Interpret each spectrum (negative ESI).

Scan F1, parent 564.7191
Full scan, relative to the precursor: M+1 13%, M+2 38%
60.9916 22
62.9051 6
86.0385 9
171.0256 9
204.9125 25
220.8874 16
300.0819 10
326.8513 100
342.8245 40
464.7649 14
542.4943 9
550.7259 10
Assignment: Likely inorganic or metal-containing ion. (p = 0.80). Elutes at 16.8 min. CE 35.

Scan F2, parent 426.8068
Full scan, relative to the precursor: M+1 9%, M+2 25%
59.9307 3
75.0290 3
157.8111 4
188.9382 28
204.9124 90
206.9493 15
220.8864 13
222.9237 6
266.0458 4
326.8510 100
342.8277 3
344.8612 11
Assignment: Likely inorganic or metal-containing ion. (p = 0.80). Elutes at 16.4 min. CE 35.

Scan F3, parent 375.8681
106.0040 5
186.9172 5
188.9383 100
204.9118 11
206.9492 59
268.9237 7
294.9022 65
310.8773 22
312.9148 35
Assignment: Likely inorganic or metal-containing ion. (p = 0.80). Elutes at 16.0 min. CE 35.

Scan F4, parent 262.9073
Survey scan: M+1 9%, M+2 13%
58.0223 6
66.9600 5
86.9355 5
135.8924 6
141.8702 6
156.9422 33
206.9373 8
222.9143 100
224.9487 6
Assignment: Likely inorganic or metal-containing ion. (p = 0.80). Elutes at 21.0 min. CE 35.

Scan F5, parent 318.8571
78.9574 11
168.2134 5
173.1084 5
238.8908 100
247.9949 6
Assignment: Likely inorganic or metal-containing ion. (p = 0.65). Elutes at 14.9 min. CE 35.

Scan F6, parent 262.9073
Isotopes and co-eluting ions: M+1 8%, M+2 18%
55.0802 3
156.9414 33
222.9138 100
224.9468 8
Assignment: Likely inorganic or metal-containing ion. (p = 0.80). Elutes at 19.7 min. CE 35.

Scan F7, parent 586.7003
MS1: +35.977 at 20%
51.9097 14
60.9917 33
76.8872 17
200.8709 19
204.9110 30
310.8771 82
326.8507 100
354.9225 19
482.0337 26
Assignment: Likely inorganic or metal-containing ion. (p = 0.65). Elutes at 16.8 min. CE 35.

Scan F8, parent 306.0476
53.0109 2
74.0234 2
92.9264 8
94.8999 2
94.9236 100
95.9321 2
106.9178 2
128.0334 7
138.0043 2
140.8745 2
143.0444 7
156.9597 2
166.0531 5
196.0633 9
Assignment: Ion formula probably C9H13N3O7P-. This spectrum alone may not be enough to confirm it. Much of the strong signal is not assigned to this ion. The spectrum may be mixed. Elutes at 6.8 min. CE 35.

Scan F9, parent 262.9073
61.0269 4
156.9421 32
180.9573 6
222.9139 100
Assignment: Likely inorganic or metal-containing ion. (p = 0.80). Elutes at 22.7 min. CE 35.

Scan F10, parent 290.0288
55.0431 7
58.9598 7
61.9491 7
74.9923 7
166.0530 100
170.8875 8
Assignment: Tentative formulas, best first: C13H13BrN3-, score 0.32. Elutes at 18.4 min. CE 35.

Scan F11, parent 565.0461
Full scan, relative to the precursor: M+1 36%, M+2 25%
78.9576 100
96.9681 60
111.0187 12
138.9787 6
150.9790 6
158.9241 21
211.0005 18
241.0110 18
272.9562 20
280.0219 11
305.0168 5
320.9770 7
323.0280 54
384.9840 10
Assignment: Likely Uridine diphosphate glucose, O=c1nc(O)ccn1C1OC(COP(=O)(O)OP(=O)(O)OC2OC(CO)C(O)C(O)C2O)C(O)C1O or a close isomer (C15H24N2O17P2, [M-H]-). Elutes at 9.8 min. CE 35.

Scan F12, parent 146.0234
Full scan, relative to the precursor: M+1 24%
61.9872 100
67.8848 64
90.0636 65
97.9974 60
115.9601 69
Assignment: Likely inorganic or metal-containing ion. (p = 0.65). Elutes at 27.9 min. CE 35.

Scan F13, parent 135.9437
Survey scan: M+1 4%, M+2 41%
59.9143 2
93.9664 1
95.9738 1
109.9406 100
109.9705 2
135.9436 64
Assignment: Likely inorganic or metal-containing ion. (p = 0.65). Elutes at 25.1 min. CE 35.

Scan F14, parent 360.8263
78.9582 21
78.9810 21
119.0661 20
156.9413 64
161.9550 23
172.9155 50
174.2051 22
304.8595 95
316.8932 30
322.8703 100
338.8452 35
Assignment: Likely inorganic or metal-containing ion. (p = 0.65). Elutes at 17.4 min. CE 35.

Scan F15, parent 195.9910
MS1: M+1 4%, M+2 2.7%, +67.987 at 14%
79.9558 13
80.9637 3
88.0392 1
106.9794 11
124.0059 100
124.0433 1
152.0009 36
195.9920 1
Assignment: Likely formula C4H7NO6S ([M-H]-, ion C4H6NO6S-). Elutes at 10.0 min. CE 35.

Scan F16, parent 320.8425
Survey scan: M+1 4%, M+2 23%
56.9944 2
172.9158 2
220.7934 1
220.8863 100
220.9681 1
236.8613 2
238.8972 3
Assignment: Likely inorganic or metal-containing ion. (p = 0.80). Elutes at 16.5 min. CE 35.

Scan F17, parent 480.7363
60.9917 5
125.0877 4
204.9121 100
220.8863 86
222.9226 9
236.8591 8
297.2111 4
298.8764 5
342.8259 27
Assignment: Likely inorganic or metal-containing ion. (p = 0.80). Elutes at 16.5 min. CE 35.

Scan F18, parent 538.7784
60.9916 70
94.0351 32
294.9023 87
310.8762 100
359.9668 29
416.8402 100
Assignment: Likely inorganic or metal-containing ion. (p = 0.80). Elutes at 16.3 min. CE 35.

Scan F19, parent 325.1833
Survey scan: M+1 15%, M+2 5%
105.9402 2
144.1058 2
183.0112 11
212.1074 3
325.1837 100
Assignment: Ion formula probably C18H29O3S-. (p = 0.54). Elutes at 26.8 min. CE 35.
Ranked candidates for C18H30O3S [M-H]-: Dodecylbenzenesulfonic acid, CCCCCCCCCCCCc1ccc(S(=O)(=O)O)cc1: 0.30; none of these: 0.70

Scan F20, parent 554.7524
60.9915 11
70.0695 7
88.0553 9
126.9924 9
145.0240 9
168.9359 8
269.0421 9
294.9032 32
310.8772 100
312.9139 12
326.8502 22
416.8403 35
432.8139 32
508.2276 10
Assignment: Likely inorganic or metal-containing ion. (p = 0.80). Elutes at 16.3 min. CE 35.

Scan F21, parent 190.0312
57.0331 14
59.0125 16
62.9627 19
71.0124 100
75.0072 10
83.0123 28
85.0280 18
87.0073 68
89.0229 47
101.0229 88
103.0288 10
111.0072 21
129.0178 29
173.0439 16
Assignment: Likely multiply charged ion. This ion alone may not settle the call. (p = 0.90). Elutes at 7.4 min. CE 35.

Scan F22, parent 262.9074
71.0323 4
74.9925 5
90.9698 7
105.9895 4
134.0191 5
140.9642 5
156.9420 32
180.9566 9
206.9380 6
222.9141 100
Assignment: Likely inorganic or metal-containing ion. (p = 0.80). Elutes at 18.9 min. CE 35.

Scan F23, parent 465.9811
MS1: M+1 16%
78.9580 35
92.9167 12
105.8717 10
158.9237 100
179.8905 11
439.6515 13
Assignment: The ion is C9H15N3O13P3-. Much of the strong signal is not assigned to this ion. Elutes at 10.5 min. CE 35.

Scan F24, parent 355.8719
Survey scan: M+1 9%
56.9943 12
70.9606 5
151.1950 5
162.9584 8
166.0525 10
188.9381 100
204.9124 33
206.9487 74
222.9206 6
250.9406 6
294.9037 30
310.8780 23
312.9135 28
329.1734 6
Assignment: Likely inorganic or metal-containing ion. (p = 0.80). Elutes at 15.9 min. CE 35.

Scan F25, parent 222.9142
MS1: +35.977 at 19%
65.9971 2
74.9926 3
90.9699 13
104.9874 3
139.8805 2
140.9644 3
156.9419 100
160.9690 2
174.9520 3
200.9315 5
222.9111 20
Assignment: Likely inorganic or metal-containing ion. (p = 0.80). Elutes at 13.1 min. CE 35.

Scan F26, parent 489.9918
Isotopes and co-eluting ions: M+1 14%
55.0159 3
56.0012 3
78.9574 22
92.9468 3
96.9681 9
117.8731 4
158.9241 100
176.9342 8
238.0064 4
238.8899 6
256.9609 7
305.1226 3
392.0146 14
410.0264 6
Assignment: [M-H]- of C10H16N5O12P3; best candidate, uncertain: Deoxyadenosine triphosphate, Nc1ncnc2c1ncn2C1CC(O)C(COP(=O)(O)OP(=O)(O)OP(=O)(O)O)O1. Much of the strong signal is not assigned to this ion. Elutes at 9.1 min. CE 35.

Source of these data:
Organism: Mus musculus
Acquired on: Thermo Q Exactive Orbitrap
Preparation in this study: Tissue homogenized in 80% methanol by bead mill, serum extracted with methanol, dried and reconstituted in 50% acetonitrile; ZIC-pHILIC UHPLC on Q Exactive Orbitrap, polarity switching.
This injection: material: fetal heart; treatment: 13C-glucose infusion of dam for 3 hours; health: diabetic pregnancy (hyperglycemic); genotype: Akita diabetic dam; time: embryonic day 12
Data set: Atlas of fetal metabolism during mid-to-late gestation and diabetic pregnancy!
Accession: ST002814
